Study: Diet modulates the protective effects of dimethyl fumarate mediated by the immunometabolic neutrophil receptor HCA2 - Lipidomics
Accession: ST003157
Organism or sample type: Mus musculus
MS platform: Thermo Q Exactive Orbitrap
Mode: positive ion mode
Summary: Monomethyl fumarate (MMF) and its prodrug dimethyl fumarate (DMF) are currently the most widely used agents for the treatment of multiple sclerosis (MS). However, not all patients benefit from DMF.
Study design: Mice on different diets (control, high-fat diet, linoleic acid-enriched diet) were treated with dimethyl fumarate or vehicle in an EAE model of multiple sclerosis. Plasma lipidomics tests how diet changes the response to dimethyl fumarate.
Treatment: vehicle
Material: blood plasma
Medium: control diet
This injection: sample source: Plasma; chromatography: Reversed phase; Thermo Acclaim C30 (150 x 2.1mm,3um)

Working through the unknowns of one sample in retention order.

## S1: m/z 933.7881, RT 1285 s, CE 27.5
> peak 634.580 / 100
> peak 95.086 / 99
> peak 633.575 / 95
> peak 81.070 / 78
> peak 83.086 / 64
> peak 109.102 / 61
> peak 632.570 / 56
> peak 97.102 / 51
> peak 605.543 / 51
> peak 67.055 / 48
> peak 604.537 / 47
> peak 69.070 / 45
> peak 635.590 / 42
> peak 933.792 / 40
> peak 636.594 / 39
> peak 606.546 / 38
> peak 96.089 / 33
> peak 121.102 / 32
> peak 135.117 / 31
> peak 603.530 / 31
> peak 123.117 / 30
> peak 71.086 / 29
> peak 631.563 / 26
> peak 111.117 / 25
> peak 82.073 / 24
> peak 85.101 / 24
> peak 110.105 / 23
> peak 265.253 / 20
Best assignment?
Composition C59H106NaO6+; not identified further. Class: Glycerolipids. A better scan would help confirm this. Confidence 0.90. The spectrum may be mixed.

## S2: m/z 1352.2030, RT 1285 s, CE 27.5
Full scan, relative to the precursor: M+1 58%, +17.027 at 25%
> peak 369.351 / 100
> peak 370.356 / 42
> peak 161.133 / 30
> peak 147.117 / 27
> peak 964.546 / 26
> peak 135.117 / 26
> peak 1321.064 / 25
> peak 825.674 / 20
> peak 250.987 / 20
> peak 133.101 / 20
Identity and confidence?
By mass alone: 161.133 C12H17+, 147.117 C11H15+, 135.117 C10H15+, 133.101 C10H13+. Formula: undetermined. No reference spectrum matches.

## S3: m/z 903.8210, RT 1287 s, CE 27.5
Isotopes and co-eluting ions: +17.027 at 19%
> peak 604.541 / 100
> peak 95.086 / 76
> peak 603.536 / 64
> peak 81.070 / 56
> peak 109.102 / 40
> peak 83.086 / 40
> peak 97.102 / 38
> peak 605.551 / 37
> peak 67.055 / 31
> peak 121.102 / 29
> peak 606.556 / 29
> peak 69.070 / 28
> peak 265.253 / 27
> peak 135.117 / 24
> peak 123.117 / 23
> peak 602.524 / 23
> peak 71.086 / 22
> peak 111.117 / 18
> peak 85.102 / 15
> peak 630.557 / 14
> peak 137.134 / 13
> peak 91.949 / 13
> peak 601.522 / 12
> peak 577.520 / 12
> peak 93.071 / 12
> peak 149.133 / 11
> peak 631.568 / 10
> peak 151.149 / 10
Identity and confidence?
Tentative composition C57H108NO6+.

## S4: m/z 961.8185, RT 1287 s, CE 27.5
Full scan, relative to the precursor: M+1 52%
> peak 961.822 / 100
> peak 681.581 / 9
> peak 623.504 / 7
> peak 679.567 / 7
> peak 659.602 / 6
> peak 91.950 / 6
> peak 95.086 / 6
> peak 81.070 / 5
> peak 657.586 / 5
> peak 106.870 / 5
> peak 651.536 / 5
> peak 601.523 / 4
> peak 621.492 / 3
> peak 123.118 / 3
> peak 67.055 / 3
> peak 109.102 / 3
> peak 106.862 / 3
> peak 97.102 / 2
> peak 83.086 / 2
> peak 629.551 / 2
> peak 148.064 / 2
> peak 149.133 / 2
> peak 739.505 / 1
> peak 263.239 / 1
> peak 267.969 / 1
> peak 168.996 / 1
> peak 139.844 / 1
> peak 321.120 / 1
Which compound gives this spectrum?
Peaks explained: 621.492 C39H66NaO4+, 601.523 C39H69O4+, 123.118 C9H15+, 95.086 C7H11+, 81.070 C6H9+, 67.055 C5H7+. Tentative composition C61H110NaO6+.

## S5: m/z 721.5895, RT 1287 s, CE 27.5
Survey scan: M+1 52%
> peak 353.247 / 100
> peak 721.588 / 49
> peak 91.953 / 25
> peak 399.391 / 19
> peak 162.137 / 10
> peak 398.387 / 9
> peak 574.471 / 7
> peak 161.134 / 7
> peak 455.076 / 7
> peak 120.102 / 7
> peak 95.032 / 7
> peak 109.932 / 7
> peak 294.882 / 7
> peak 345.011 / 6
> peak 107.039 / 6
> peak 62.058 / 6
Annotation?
Tentatively the lipid CE 22:5 (C49H78O2, [M+Na]+). Another ion of the same compound would help confirm this. Confidence 0.64.

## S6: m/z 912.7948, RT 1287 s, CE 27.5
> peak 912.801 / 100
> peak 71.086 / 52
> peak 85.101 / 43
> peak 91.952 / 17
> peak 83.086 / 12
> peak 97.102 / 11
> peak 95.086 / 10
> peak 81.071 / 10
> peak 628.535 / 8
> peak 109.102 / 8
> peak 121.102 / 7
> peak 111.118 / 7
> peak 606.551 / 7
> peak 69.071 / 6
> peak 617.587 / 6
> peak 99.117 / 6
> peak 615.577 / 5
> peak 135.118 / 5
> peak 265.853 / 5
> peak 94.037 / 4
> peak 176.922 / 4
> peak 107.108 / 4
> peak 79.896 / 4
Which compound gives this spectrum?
Tentative composition C56H107NNaO6+. Another ion of the same compound would help confirm this. Confidence 0.75. The spectrum may be mixed.

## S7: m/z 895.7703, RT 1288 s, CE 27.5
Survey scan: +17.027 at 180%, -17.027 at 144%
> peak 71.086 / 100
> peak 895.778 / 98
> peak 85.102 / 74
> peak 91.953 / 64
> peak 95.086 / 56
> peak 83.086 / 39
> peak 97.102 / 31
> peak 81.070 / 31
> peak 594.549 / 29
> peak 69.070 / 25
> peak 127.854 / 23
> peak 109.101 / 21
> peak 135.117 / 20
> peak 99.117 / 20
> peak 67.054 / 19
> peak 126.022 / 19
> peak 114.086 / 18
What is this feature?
By mass alone: 97.102 C7H13+, 95.086 C7H11+, 85.102 C6H13+, 83.086 C6H11+, 71.086 C5H11+. Formula: undetermined. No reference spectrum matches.

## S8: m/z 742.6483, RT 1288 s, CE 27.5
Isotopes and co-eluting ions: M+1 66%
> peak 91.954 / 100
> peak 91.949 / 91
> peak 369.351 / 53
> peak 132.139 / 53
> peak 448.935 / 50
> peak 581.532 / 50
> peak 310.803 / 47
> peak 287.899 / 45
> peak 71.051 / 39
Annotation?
Fragment formulas: 581.532 C40H69O2+, 369.351 C27H45+. Tentative composition C51H84NO2+. Some main peaks are unassigned, so the spectrum may be mixed.

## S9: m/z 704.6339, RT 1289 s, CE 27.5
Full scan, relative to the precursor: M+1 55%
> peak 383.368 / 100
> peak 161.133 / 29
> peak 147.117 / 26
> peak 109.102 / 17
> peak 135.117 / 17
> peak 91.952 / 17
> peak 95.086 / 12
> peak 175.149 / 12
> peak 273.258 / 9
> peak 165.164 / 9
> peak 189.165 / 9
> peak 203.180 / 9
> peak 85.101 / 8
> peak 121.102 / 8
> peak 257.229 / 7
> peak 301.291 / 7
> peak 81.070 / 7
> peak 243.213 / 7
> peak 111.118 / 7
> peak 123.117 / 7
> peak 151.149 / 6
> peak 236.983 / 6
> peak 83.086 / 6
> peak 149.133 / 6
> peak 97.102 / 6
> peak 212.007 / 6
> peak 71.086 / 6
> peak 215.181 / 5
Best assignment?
Main product ions: 383.368 C28H47+, 161.133 C12H17+, 147.117 C11H15+, 135.117 C10H15+, 109.102 C8H13+, 95.086 C7H11+. Ion C48H82NO2+, likely [M+NH4]+ of C48H78O2; structure open. Class: Steroids and steroid derivatives. Confidence 0.95.
Ranked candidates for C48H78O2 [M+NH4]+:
- CCCCCC=CCC=CCC=CCCCCCCC(=O)OC1CCC2(C)C(=CCC3C2CCC2(C)C(C(C)C=CC(C)C(C)C)CCC32)C1: 11%
- CCC=CCC=CCC=CCC=CCCCCCC(=O)OC1CCC2(C)C(=CCC3C2CCC2(C)C(C(C)CCC(CC)C(C)C)CCC32)C1: 4%
- other: 85%

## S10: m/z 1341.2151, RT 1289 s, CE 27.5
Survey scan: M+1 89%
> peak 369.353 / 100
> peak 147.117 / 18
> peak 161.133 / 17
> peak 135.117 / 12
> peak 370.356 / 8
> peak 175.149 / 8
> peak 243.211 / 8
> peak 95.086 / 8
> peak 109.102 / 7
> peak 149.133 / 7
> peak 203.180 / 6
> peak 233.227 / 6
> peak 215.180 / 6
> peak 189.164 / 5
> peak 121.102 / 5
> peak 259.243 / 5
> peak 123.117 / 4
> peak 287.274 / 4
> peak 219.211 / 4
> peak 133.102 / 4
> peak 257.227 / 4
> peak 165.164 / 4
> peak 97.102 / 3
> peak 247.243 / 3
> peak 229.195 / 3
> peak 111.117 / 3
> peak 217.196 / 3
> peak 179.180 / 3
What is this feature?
By mass alone: 161.133 C12H17+, 147.117 C11H15+, 135.117 C10H15+, 109.102 C8H13+, 95.086 C7H11+. Formula: undetermined. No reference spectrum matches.

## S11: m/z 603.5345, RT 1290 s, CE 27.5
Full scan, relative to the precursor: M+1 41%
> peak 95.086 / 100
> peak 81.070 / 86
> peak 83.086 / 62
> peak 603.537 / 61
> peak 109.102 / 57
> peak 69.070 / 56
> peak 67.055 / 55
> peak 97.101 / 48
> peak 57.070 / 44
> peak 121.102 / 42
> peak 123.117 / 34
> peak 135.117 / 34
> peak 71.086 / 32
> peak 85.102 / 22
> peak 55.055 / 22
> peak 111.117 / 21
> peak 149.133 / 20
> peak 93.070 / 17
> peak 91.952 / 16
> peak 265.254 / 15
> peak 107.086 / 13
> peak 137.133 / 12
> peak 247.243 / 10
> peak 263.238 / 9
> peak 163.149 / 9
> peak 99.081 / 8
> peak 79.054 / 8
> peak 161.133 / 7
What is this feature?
Assigned ions: 95.086 C7H11+, 83.086 C6H11+, 81.070 C6H9+. Ion C39H71O4+, likely [M+H-H2O]+ of C39H72O5; structure open. Confidence 0.81.

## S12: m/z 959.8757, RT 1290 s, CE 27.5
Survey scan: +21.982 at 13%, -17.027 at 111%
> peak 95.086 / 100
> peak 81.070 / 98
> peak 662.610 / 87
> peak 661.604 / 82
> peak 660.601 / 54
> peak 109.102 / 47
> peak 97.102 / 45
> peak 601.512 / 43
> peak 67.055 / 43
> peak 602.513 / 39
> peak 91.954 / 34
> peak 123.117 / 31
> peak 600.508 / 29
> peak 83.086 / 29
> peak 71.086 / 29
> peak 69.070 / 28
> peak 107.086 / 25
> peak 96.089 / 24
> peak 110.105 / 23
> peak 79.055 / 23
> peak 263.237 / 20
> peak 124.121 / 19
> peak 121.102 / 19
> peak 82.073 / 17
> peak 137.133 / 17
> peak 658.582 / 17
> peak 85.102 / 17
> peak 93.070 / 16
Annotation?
Tentative composition C60H115N2O6+. Another ion of the same compound would help confirm this. Confidence 0.51.

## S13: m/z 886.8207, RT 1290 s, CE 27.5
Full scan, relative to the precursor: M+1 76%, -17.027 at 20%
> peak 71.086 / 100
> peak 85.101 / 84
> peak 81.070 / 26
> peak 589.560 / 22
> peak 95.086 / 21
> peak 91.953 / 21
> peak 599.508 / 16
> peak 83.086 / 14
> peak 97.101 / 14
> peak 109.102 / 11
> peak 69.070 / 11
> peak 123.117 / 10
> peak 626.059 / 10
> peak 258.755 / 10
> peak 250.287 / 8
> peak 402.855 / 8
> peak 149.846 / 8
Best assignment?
Assigned ions: 589.560 C39H73O3+, 95.086 C7H11+, 85.101 C6H13+, 83.086 C6H11+, 81.070 C6H9+, 71.086 C5H11+. Tentative composition C57H108NO5+.

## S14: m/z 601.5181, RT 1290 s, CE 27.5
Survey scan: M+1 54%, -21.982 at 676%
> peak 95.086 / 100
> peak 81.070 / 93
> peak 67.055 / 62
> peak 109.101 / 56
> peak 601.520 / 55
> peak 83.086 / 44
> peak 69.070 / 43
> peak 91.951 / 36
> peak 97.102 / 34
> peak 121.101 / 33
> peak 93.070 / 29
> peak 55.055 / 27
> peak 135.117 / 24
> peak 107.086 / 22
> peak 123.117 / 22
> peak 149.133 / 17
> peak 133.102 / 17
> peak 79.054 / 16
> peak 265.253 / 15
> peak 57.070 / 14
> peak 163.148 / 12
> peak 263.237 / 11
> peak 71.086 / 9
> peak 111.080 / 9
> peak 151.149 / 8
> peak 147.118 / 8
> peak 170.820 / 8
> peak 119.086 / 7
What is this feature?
Fragment formulas: 95.086 C7H11+, 81.070 C6H9+, 67.055 C5H7+. Ion C39H69O4+, likely [M+H-H2O]+ of C39H70O5; structure open. Class: Glycerolipids. Confidence 0.90.

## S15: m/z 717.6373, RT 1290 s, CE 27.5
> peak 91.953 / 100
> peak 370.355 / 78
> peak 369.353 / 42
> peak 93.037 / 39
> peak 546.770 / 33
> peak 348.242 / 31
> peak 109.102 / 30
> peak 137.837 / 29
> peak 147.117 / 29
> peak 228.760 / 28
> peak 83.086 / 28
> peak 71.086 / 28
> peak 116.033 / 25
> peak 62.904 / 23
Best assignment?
Composition C49H82NO2+; not identified further. The selected precursor is its M+1 isotope peak.

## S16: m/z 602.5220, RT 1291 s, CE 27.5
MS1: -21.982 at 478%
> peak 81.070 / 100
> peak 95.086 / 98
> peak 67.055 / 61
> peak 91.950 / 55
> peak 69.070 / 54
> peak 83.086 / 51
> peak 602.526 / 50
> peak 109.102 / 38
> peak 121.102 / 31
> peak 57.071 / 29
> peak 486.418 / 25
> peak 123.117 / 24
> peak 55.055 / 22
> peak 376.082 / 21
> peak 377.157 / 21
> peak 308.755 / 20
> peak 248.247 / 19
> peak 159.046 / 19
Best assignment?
Tentative composition C39H69O4+.

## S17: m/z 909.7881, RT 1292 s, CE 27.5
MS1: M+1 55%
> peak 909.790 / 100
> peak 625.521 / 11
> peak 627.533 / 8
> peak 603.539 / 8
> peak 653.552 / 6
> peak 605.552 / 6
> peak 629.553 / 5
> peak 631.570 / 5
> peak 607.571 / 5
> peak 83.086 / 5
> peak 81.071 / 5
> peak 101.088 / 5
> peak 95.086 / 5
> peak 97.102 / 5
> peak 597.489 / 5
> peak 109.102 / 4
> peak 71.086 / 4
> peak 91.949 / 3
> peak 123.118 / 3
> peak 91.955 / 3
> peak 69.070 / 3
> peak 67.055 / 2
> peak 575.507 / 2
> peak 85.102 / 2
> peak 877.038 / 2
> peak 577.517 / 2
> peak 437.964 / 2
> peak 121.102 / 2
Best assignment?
Assigned ions: 627.533 C41H71O4+, 625.521 C41H69O4+, 603.539 C39H71O4+. Tentative composition C59H105O6+.

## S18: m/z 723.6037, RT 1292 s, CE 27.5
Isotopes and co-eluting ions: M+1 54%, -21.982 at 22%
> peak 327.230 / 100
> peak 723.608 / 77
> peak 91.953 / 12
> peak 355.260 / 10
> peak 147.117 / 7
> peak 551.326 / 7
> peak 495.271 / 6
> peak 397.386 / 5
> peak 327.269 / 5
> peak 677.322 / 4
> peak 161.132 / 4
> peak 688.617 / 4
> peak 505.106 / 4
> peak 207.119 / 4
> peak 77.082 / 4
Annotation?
Main product ions: 355.260 C22H36NaO2+, 327.230 C20H32NaO2+, 147.117 C11H15+. [M+Na]+ of C49H80O2; probably SE 29:1/20:4, CCC=CCC=CCC=CCC=CCCCCCCC(=O)OC1CCC2(C)C(=CCC3C2CCC2(C)C(C(C)CCC(CC)C(C)C)CCC32)C1 or a near isomer. Confidence 0.72.
Ranked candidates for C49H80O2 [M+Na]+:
- SE 29:1/20:4, CCC=CCC=CCC=CCC=CCCCCCCC(=O)OC1CCC2(C)C(=CCC3C2CCC2(C)C(C(C)CCC(CC)C(C)C)CCC32)C1: 72%
- other: 28%

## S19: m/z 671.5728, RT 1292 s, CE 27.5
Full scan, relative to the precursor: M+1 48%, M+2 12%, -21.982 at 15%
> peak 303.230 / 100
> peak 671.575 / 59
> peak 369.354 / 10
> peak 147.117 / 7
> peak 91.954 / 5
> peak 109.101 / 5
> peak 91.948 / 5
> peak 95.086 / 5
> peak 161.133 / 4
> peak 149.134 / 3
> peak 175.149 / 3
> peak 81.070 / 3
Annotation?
Fragments: 369.354 C27H45+, 303.230 C18H32NaO2+, 147.117 C11H15+, 109.101 C8H13+. Tentatively the lipid CE 18:2 (C45H76O2, [M+Na]+). Confidence 0.56.
